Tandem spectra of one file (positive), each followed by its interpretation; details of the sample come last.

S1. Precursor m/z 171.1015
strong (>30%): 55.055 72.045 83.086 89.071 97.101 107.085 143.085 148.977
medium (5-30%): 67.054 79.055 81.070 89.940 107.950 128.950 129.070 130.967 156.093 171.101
The ion is C9H15O3+. A better scan would help confirm this. Eluted at 196 s.

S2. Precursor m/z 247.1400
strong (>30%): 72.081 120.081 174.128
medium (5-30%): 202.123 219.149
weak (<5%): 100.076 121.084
By mass alone: 174.128 C12H16N+, 120.081 C8H10N+, 72.081 C4H10N+. No formula scored well. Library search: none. Eluted at 196 s.

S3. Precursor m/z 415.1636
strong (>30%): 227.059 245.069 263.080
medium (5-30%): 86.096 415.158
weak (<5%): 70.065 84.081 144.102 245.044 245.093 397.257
By mass alone: 86.096 C5H12N+. Candidate ion formulas, none certain: C17H27N4O6S+, score 0.19. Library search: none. Eluted at 196 s.

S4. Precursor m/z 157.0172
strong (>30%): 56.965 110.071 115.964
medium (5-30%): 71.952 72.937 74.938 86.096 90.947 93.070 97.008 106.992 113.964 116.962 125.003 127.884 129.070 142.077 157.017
Likely inorganic or metal-containing ion. A better scan would help confirm this. Eluted at 197 s.

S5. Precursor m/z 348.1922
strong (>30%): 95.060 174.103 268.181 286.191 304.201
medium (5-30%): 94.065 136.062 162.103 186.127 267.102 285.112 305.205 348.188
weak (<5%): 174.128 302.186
By mass alone: 95.060 C5H7N2+, 94.065 C6H8N+. Candidate ion formulas, none certain: C18H26N3O4+, score 0.28. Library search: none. Eluted at 197 s.

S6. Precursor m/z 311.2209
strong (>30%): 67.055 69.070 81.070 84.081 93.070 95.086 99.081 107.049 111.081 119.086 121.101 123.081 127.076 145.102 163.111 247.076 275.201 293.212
Neutral losses: H2O to 293.212, 2 H2O to 275.201. By mass alone: 163.111 C11H15O+, 127.076 C7H11O2+, 123.081 C8H11O+, 121.101 C9H13+, 119.086 C9H11+, 111.081 C7H11O+, 99.081 C6H11O+, 95.086 C7H11+, 93.070 C7H9+, 84.081 C5H10N+, 81.070 C6H9+, 69.070 C5H9+, 67.055 C5H7+. No formula scored well. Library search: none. Eluted at 197 s.

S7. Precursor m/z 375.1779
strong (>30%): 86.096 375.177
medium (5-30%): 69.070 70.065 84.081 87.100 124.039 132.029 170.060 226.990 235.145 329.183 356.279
By mass alone: 124.039 C6H6NO2+, 86.096 C5H12N+, 84.081 C5H10N+, 70.065 C4H8N+, 69.070 C5H9+. No formula scored well. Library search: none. Eluted at 198 s.

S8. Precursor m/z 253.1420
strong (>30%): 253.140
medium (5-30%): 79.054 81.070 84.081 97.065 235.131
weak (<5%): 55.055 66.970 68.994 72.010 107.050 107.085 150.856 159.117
Neutral losses: H2O to 235.131, C6H10O4 to 107.085. By mass alone: 159.117 C12H15+, 107.085 C8H11+, 97.065 C6H9O+, 84.081 C5H10N+, 81.070 C6H9+, 79.054 C6H7+, 55.055 C4H7+. No formula scored well. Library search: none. Eluted at 198 s.

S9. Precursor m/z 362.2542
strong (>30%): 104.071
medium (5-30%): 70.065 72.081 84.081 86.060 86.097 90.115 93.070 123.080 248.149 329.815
By mass alone: 123.080 C8H11O+, 104.071 C4H10NO2+, 93.070 C7H9+, 86.097 C5H12N+, 86.060 C4H8NO+, 84.081 C5H10N+, 72.081 C4H10N+, 70.065 C4H8N+. Candidate ion formulas, none certain: C18H36NO6+, score 0.46. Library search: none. Eluted at 199 s.

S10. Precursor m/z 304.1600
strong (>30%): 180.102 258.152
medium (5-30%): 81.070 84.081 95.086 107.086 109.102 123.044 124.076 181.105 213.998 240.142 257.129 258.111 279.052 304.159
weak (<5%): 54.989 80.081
By mass alone: 95.086 C7H11+, 84.081 C5H10N+, 81.070 C6H9+. No formula scored well. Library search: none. Eluted at 199 s.

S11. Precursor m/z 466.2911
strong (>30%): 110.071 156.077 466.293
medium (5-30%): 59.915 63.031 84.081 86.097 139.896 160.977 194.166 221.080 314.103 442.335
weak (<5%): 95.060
Ion formula probably C24H40N3O6+. Eluted at 201 s.
Assigned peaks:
- m/z 466.293 C24H40N3O6+ (precursor)
- m/z 221.080 C12H13O4+
- m/z 156.077 C6H10N3O2+
- m/z 110.071 C5H8N3+
- m/z 95.060 C5H7N2+
- m/z 86.097 C5H12N+
- m/z 84.081 C5H10N+

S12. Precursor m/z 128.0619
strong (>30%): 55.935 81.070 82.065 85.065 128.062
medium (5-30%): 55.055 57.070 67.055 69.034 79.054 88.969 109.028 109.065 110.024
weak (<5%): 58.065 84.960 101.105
By mass alone: 79.054 C6H7+, 67.055 C5H7+. No formula scored well. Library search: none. Eluted at 201 s.

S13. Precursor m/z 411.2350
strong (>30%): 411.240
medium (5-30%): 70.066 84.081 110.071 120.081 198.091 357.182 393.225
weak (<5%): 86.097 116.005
Neutral losses: H2O to 393.225. By mass alone: 120.081 C8H10N+, 110.071 C5H8N3+, 86.097 C5H12N+, 84.081 C5H10N+, 70.066 C4H8N+. No formula scored well. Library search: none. Eluted at 202 s.

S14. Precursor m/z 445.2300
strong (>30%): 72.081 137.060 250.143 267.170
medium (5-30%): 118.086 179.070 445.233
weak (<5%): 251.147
[M+H]+ of C24H32N2O6; best candidate, uncertain: JBIR-94, COc1cc(CCC(=O)NCCCCNC(=O)CCc2ccc(O)c(OC)c2)ccc1O. Likely class: Phenols. Eluted at 202 s.
Assigned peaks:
- m/z 445.233 C24H33N2O6+ (precursor)
- m/z 267.170 C14H23N2O3+
- m/z 250.143 C14H20NO3+
- m/z 179.070 C10H11O3+
- m/z 137.060 C8H9O2+
- m/z 118.086 C5H12NO2+
- m/z 72.081 C4H10N+
Possible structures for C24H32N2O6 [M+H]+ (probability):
- JBIR-94, COc1cc(CCC(=O)NCCCCNC(=O)CCc2ccc(O)c(OC)c2)ccc1O: 0.70
- something else: 0.30

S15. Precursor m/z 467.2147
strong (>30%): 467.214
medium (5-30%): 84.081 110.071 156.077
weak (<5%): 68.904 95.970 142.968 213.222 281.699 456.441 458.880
The ion is C24H32N2NaO6+. Likely class: Phenols. This ion alone may not settle the call. Eluted at 202 s.
Assigned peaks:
- m/z 467.214 C24H32N2NaO6+ (precursor)
- m/z 84.081 C5H10N+

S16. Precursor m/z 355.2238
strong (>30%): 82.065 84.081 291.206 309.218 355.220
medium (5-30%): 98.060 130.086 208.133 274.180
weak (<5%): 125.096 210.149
Ion formula probably C18H31N2O5+. A better scan would help confirm this. Eluted at 203 s.
Assigned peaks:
- m/z 355.220 C18H31N2O5+ (precursor)
- m/z 309.218 C17H29N2O3+
- m/z 291.206 C17H27N2O2+
- m/z 274.180 C17H24NO2+
- m/z 210.149 C12H20NO2+
- m/z 208.133 C12H18NO2+
- m/z 130.086 C6H12NO2+
- m/z 98.060 C5H8NO+
- m/z 84.081 C5H10N+
- m/z 82.065 C5H8N+

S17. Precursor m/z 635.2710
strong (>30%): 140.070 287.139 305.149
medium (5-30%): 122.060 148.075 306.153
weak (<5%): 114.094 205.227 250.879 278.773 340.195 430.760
C33H39N4O9+; most likely C33H38N4O9 as [M+H]+. No structure assigned. A better scan would help confirm this. Eluted at 204 s.
Assigned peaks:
- m/z 305.149 C16H21N2O4+
- m/z 287.139 C16H19N2O3+
- m/z 148.075 C9H10NO+
- m/z 140.070 C7H10NO2+
- m/z 122.060 C7H8NO+

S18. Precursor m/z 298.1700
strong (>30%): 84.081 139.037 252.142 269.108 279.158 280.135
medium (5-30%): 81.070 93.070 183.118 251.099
By mass alone: 93.070 C7H9+, 84.081 C5H10N+, 81.070 C6H9+. No formula scored well. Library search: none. Eluted at 204 s.

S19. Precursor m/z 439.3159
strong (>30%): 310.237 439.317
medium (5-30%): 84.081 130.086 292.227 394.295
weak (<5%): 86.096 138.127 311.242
Ion formula probably C24H43N2O5+. A better scan would help confirm this. Eluted at 205 s.
Assigned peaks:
- m/z 439.317 C24H43N2O5+ (precursor)
- m/z 394.295 C23H40NO4+
- m/z 310.237 C18H32NO3+
- m/z 292.227 C18H30NO2+
- m/z 138.127 C9H16N+
- m/z 130.086 C6H12NO2+
- m/z 86.096 C5H12N+
- m/z 84.081 C5H10N+

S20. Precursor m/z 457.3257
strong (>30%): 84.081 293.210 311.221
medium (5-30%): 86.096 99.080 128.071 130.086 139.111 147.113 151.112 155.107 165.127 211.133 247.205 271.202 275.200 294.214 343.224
Ion formula probably C24H45N2O6+. A better scan would help confirm this. Eluted at 205 s.
Assigned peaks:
- m/z 311.221 C18H31O4+
- m/z 293.210 C18H29O3+
- m/z 271.202 C14H27N2O3+
- m/z 247.205 C17H27O+
- m/z 211.133 C12H19O3+
- m/z 165.127 C11H17O+
- m/z 155.107 C9H15O2+
- m/z 151.112 C10H15O+
- m/z 147.113 C6H15N2O2+
- m/z 139.111 C9H15O+
- m/z 130.086 C6H12NO2+
- m/z 128.071 C6H10NO2+
- m/z 99.080 C6H11O+
- m/z 86.096 C5H12N+
- m/z 84.081 C5H10N+

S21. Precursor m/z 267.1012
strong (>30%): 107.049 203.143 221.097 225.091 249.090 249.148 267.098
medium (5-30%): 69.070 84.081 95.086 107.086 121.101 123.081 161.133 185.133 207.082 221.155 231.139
Neutral losses: H2O to 249.090, C2H2O to 225.091, CH2O2 to 221.097, C2H4O2 to 207.082. By mass alone: 123.081 C8H11O+, 121.101 C9H13+, 107.086 C8H11+, 107.049 C7H7O+, 95.086 C7H11+, 84.081 C5H10N+, 69.070 C5H9+. No formula scored well. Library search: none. Eluted at 206 s.

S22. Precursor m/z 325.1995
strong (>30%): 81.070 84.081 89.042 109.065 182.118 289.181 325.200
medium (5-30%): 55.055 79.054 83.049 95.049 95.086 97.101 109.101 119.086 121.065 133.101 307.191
By mass alone: 133.101 C10H13+, 121.065 C8H9O+, 119.086 C9H11+, 109.101 C8H13+, 109.065 C7H9O+, 97.101 C7H13+, 95.086 C7H11+, 95.049 C6H7O+, 84.081 C5H10N+, 83.049 C5H7O+, 81.070 C6H9+, 79.054 C6H7+, 55.055 C4H7+. No formula scored well. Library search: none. Eluted at 207 s.

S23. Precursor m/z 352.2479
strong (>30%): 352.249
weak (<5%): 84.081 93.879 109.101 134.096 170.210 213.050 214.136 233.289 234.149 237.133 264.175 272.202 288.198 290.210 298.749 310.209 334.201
Ion formula probably C20H34NO4+. Eluted at 208 s.

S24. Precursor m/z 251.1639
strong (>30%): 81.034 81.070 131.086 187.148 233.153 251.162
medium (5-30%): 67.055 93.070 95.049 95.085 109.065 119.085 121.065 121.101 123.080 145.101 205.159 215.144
Neutral losses: H2O to 233.153, 2 H2O to 215.144, CH2O2 to 205.159, CH2O2 + H2O to 187.148. By mass alone: 145.101 C11H13+, 131.086 C10H11+, 123.080 C8H11O+, 121.101 C9H13+, 121.065 C8H9O+, 119.085 C9H11+, 109.065 C7H9O+, 95.085 C7H11+, 95.049 C6H7O+, 93.070 C7H9+, 81.070 C6H9+, 81.034 C5H5O+, 67.055 C5H7+. No formula scored well. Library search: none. Eluted at 209 s.

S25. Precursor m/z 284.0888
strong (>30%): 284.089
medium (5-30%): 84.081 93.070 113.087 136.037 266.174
Ion formula probably C14H15NNaO4+. Eluted at 210 s.

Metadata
Source: Mus musculus
Instrument: Q Exactive
Preparation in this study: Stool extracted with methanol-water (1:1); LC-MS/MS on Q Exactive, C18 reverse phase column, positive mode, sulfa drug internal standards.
Sample metadata: strain: C57BL/6N; sleep: sleep deprivation; material: stool; latitude and longitude as deposited: 42.06 N, 87.67 W; extract: methanol-water (1:1); time: necropsy; treatment: BBS (control); method: C18 reverse phase, positive mode, Q Exactive
Study: ONR Primary - Stool
Accession: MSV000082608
